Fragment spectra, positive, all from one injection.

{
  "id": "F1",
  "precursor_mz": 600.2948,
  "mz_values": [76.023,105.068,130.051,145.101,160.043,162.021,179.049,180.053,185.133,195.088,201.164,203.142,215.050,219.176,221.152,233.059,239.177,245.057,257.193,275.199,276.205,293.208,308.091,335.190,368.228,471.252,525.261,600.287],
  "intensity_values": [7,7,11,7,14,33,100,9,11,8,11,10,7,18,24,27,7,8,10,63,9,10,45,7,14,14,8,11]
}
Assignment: Ion formula probably C28H46N3O9S+. Likely class: Carboxylic acids and derivatives. Estimated probability 0.53. RT 5.1 min.
Fragment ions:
- 145.101: C11H13+
- 160.043: C6H10NO2S+
- 185.133: C14H17+
- 201.164: C15H21+
- 203.142: C14H19O+
- 219.176: C15H23O+
- 221.152: C12H19N3O+•
- 245.057: C12H9N2O4+
- 257.193: C15H29OS+
- 293.208: C13H29N2O5+
- 335.190: C16H31O5S+
- 368.228: C16H34NO8+
- 471.252: C23H39N2O6S+
- 525.261: C26H41N2O7S+ (C2H5NO2 lost)

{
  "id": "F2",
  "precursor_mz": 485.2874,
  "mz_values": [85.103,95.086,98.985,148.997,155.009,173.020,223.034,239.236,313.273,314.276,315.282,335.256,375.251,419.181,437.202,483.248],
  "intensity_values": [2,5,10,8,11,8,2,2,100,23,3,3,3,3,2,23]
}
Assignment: Likely the lipid LPG 16:0 (C22H45O9P, [M+H]+). This ion alone may not settle the call. Estimated probability 0.86. RT 7.1 min.
Fragment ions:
- 95.086: C7H11+
- 98.985: H4O4P+
- 155.009: C3H8O5P+
- 313.273: C19H37O3+

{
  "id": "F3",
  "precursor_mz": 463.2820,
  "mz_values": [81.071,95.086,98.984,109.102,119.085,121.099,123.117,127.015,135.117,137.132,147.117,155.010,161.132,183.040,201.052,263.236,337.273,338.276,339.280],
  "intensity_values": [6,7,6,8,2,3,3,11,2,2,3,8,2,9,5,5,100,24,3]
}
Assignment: Tentatively CCCCCC=CCC=CCCCCCCCC(=O)OCC(O)COP(=O)(O)OCC or a related isomer (C23H43O7P, [M+H]+). Likely class: Glycerophospholipids. Estimated probability 0.53. RT 7.5 min.
Fragment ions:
- 95.086: C7H11+
- 98.984: H4O4P+
- 127.015: C2H8O4P+
- 155.010: C3H8O5P+
- 201.052: C5H14O6P+
- 263.236: C18H31O+
- 337.273: C21H37O3+
Candidates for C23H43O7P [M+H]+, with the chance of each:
- CCCCCC=CCC=CCCCCCCCC(=O)OCC(O)COP(=O)(O)OCC (41%)
- CCCCCC=CCC=CCCCCCCCC(=O)OC(CO)COP(=O)(O)OCC (in silico) (5%)
- none of these (54%)

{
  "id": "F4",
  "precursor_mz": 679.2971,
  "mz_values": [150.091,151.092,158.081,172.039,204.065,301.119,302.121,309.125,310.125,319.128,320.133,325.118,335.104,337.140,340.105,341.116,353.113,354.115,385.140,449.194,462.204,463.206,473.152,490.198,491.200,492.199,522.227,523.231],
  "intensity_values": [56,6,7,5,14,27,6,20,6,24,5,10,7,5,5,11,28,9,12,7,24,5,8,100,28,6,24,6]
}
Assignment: Likely formula C35H42N4O10 ([M+H]+, ion C35H43N4O10+). Likely class: Tetrapyrroles and derivatives. Estimated probability 0.89. RT 4.8 min.
Fragment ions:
- 150.091: C9H12NO+
- 158.081: C7H12NO3+
- 172.039: C10H6NO2+
- 204.065: C11H10NO3+
- 301.119: C16H17N2O4+
- 309.125: C18H17N2O3+
- 310.125: C10H20N3O8+
- 319.128: C16H19N2O5+
- 325.118: C18H17N2O4+
- 335.104: C19H15N2O4+
- 337.140: C16H21N2O6+
- 353.113: C19H17N2O5+
- 385.140: C20H21N2O6+
- 462.204: C26H28N3O5+
- 490.198: C27H28N3O6+
- 522.227: C33H32NO5+
Candidates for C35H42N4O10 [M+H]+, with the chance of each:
- Hv-NCC-1, COC(=O)C1C(=O)c2c([nH]c(Cc3[nH]c(C=O)c(C)c3CCO)c2C)C1c1[nH]c(CC2NC(=O)C(C(O)CO)=C2C)c(C)c1CCC(=O)O (19%)
- none of these (81%)

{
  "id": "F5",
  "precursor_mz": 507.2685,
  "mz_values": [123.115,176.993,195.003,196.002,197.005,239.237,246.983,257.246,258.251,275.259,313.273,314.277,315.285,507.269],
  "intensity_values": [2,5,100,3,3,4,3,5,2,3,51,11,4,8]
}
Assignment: Likely the lipid LPG 16:0 (C22H45O9P, [M+Na]+). Estimated probability 0.85. RT 7.0 min.
Fragment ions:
- 176.993: C3H7NaO5P+
- 195.003: C3H9NaO6P+
- 239.237: C16H31O+
- 257.246: C16H33O2+
- 313.273: C19H37O3+
- 507.269: precursor

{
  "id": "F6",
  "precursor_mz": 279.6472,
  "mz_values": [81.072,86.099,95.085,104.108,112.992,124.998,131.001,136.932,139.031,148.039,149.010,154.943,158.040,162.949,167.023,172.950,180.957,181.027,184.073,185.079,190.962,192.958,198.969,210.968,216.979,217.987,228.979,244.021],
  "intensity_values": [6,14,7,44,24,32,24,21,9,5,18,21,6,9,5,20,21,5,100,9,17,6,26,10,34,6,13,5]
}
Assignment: Formula: undetermined. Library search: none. RT 6.8 min.

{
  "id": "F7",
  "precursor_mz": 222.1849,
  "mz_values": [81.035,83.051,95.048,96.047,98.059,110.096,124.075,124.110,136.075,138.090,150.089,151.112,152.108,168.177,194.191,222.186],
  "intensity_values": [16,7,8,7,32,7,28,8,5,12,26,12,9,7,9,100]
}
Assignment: Likely the lipid FA 10:2 amide of pyrrolidine (C14H23NO, [M+H]+). Estimated probability 0.80. RT 6.6 min.
Fragment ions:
- 95.048: C6H7O+
- 98.059: C5H8NO+
- 110.096: C7H12N+
- 124.075: C7H10NO+ (C7H14 lost)
- 136.075: C8H10NO+ (C6H14 lost)
- 151.112: C10H15O+ (C4H9N lost)
- 152.108: C9H14NO+ (C5H10 lost)
- 194.191: C13H24N+ (CO lost)
- 222.186: precursor

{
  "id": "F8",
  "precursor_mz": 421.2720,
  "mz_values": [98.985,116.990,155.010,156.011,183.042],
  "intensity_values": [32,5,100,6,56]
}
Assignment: Ion formula probably C21H42O6P+. Estimated probability 0.58. RT 7.9 min.
Fragment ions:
- 98.985: H4O4P+
- 155.010: C3H8O5P+
- 183.042: C5H12O5P+

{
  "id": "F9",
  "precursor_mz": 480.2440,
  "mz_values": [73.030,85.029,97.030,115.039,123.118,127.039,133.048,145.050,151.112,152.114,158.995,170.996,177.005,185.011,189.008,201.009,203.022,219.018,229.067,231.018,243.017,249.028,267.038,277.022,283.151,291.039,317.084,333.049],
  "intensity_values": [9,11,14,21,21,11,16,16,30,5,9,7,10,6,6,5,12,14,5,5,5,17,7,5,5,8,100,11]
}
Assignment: Likely formula C21H34O11 ([M+NH4]+, ion C21H38NO11+). RT 4.6 min.

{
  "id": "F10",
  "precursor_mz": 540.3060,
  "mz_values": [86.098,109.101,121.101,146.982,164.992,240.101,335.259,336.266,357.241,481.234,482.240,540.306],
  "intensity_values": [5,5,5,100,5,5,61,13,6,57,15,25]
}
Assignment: Tentatively the lipid LPC 18:3 (C26H48NO7P, [M+Na]+). Estimated probability 0.61. RT 6.4 min.
Fragment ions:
- 109.101: C8H13+
- 121.101: C9H13+
- 146.982: C2H5NaO4P+
- 164.992: C2H7NaO5P+
- 335.259: C21H35O3+
- 481.234: C23H39NaO7P+ (C3H9N lost)
- 540.306: precursor

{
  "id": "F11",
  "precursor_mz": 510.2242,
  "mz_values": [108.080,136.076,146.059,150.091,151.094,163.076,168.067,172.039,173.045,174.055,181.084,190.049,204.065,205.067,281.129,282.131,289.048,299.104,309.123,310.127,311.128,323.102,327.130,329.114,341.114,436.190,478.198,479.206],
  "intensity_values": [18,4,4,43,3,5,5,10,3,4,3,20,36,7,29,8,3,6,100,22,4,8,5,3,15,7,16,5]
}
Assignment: Ion formula probably C27H32N3O7+. Estimated probability 0.85. RT 5.0 min.
Fragment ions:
- 108.080: C7H10N+
- 136.076: C8H10NO+
- 146.059: C9H8NO+
- 150.091: C9H12NO+
- 163.076: C10H11O2+
- 172.039: C10H6NO2+
- 174.055: C10H8NO2+
- 204.065: C11H10NO3+
- 281.129: C17H17N2O2+
- 299.104: C16H15N2O4+
- 309.123: C18H17N2O3+
- 323.102: C18H15N2O4+
- 341.114: C18H17N2O5+
- 478.198: C26H28N3O6+ (CH4O lost)

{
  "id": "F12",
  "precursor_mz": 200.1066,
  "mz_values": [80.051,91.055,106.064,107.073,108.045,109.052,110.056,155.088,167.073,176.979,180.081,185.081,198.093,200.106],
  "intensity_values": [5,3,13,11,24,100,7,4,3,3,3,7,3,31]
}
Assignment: Likely formula C13H13NO ([M+H]+, ion C13H14NO+). Likely class: Benzene and substituted derivatives. This scan alone may not settle the call. Estimated probability 0.92. RT 5.6 min.
Fragment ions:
- 107.073: C7H9N+•
- 108.045: C6H6NO+ (C7H8 lost)
- 109.052: C6H7NO+•
- 200.106: precursor

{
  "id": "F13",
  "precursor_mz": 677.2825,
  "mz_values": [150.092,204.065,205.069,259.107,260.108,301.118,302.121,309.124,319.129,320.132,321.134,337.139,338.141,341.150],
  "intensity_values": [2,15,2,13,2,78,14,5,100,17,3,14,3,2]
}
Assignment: Formula candidates: C35H41N4O10+ (100% of fragment height). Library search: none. RT 4.9 min.

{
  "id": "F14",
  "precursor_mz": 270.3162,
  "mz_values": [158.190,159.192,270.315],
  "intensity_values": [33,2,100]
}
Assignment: Ion formula probably C18H40N+. Likely class: Organonitrogen compounds. Estimated probability 0.65. RT 6.7 min.
Fragment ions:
- 158.190: C10H24N+
- 270.315: precursor

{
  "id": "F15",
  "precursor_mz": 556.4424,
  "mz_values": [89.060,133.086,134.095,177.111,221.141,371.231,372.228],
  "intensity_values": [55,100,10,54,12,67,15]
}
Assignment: Likely Octaethylene glycol monododecyl ether, CCCCCCCCCCCCOCCOCCOCCOCCOCCOCCOCCOCCO or a close isomer (C28H58O9, [M+NH4]+). Estimated probability 0.74. RT 7.8 min.
Fragment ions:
- 89.060: C4H9O2+
- 133.086: C6H13O3+
- 177.111: C8H17O4+
- 221.141: C13H19NO2+•
Candidates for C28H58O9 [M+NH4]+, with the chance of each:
- Octaethylene glycol monododecyl ether, CCCCCCCCCCCCOCCOCCOCCOCCOCCOCCOCCOCCO (74%)
- none of these (26%)

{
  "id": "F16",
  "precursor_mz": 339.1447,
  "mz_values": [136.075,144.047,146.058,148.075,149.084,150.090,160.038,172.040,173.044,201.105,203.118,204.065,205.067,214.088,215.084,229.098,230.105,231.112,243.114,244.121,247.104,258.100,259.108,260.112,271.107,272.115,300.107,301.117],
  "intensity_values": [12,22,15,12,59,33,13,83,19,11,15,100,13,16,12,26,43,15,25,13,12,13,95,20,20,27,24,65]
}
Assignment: Formula candidates: C18H19N4O3+ (70% of fragment height). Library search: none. RT 4.9 min.

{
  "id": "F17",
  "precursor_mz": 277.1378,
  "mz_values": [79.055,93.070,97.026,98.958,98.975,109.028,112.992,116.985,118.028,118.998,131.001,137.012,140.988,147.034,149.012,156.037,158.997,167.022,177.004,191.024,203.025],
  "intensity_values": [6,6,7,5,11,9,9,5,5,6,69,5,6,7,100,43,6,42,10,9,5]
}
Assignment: Likely calcium adduct ion: CaC11H27NO2S+. Estimated probability 0.58. RT 6.8 min.

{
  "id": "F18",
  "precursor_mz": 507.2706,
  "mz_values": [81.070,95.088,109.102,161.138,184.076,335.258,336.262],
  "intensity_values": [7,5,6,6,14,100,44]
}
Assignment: Fragments with one fitting formula: 81.070 C6H9+. Formula candidates: C26H39N2O8+ (76% of fragment height). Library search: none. RT 6.5 min.

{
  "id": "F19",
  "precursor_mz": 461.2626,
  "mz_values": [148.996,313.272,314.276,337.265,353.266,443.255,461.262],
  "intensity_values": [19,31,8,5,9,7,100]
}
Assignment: Tentatively CCCCCCCCCCCCCCCC(=O)OCC(O)COP(=O)(O)OCC or a related isomer (C21H43O7P, [M+Na]+). Likely class: Glycerophospholipids. Estimated probability 0.66. RT 7.9 min.
Fragment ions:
- 313.272: C19H37O3+
- 353.266: C19H38NaO4+
- 443.255: C21H41NaO6P+ (H2O lost)
- 461.262: precursor
Candidates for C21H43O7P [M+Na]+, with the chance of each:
- CCCCCCCCCCCCCCCC(=O)OCC(O)COP(=O)(O)OCC (66%)
- none of these (34%)

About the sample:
Source given for the study: food metagenome
Instrument: maXis
Sample: method: dilution 1x; material: cucumber; from Einstein bagel; extract: ethanol; treatment: raw
Data set: GFOP - Food - Plate16 fruit/veg
Accession: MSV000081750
